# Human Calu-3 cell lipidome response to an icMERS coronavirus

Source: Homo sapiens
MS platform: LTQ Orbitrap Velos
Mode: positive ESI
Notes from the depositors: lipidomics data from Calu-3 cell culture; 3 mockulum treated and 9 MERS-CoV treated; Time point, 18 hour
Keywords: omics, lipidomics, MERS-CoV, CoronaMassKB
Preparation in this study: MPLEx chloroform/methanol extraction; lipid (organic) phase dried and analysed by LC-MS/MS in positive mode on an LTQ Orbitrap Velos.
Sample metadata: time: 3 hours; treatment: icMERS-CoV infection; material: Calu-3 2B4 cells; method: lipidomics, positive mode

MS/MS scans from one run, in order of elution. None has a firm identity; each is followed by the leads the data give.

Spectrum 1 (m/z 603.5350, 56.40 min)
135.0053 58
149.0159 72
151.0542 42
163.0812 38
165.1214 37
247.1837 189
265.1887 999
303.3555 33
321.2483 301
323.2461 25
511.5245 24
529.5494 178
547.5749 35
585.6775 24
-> The ion is C39H71O4+. This scan alone may not settle the call. Much of the strong signal is not assigned to this ion.

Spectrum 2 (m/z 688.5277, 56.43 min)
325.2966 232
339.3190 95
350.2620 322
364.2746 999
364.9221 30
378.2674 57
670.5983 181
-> Likely formula C38H74NO7P ([M+H]+, ion C38H75NO7P+). Class: Glycerophospholipids. This scan alone may not settle the call.

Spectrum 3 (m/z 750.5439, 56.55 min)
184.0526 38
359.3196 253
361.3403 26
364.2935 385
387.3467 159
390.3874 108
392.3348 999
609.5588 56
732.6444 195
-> The ion is C43H77NO7P+. This scan alone may not settle the call.

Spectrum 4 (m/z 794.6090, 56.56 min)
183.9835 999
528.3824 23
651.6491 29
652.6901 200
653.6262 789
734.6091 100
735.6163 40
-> Best ion formula, uncertain: C46H85NO7P+. This scan alone may not settle the call. Much of the strong signal is not assigned to this ion.

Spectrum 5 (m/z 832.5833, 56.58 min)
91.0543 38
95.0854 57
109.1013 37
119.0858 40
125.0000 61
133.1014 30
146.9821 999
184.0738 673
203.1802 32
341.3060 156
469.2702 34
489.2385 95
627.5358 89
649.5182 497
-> Likely formula C46H84NO8P ([M+Na]+, ion C46H84NNaO8P+). Class: Glycerophospholipids.
Fragment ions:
95.0854 C7H11+
146.9821 C2H5NaO4P+
341.3060 C21H41O3+
489.2385 C25H39NaO6P+

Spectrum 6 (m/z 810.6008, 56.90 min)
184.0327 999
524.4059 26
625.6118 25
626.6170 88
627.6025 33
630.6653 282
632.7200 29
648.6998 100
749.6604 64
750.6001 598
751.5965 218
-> Best ion formula, uncertain: C46H85NO8P+. This scan alone may not settle the call.

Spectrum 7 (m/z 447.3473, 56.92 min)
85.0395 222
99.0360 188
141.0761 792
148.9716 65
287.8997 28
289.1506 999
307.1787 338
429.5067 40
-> Best ion formula, uncertain: C28H47O4+. This scan alone may not settle the call. Much of the strong signal is not assigned to this ion.

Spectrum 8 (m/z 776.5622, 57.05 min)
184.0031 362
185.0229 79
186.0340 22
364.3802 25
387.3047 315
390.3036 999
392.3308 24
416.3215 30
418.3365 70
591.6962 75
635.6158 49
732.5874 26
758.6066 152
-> Best ion formula, uncertain: C45H79NO7P+. This scan alone may not settle the call.
Fragment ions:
387.3047 C29H39+

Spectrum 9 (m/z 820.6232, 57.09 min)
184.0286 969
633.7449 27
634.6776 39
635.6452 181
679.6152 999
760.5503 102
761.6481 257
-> Best ion formula, uncertain: C48H87NO7P+.
Fragment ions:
184.0286 C8H9O3P+•
679.6152 C43H84O3P+ (C5H3NO4 lost)

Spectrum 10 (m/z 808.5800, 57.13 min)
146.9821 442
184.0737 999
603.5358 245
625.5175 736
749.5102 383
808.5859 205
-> Best ion formula, uncertain: C44H84NNaO8P+. Class: Glycerophospholipids. This scan alone may not settle the call.
Fragment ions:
146.9821 C2H5NaO4P+
749.5102 C41H75NaO8P+ (C3H9N lost)
808.5859 C44H84NNaO8P+ precursor

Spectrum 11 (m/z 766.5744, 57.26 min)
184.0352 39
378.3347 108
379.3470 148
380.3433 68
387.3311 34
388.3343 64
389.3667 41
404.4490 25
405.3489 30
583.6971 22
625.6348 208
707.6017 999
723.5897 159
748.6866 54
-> Best ion formula, uncertain: C44H81NO7P+. This scan alone may not settle the call.

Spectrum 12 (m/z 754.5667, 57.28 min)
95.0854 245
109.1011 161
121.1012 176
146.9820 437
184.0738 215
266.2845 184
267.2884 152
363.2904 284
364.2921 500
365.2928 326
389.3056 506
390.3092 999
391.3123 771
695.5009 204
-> Fragments with one fitting formula: 121.1012 C9H13+, 109.1011 C8H13+, 95.0854 C7H11+. Formula: undetermined. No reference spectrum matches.

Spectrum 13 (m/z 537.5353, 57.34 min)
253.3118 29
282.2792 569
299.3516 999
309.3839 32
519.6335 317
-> The ion is C34H69N2O2+. This scan alone may not settle the call. Much of the strong signal is not assigned to this ion.

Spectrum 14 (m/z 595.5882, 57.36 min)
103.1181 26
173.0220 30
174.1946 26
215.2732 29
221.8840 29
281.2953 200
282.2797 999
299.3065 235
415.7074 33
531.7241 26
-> Candidate ion formulas, none certain: C36H75N4O2+ (68% of fragment height). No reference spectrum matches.

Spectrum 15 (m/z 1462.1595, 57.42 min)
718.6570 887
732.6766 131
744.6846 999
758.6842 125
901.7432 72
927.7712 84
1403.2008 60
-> Best ion formula, uncertain: C80H164N2NaO14P2+. Another ion of the same compound would help confirm this. Much of the strong signal is not assigned to this ion.
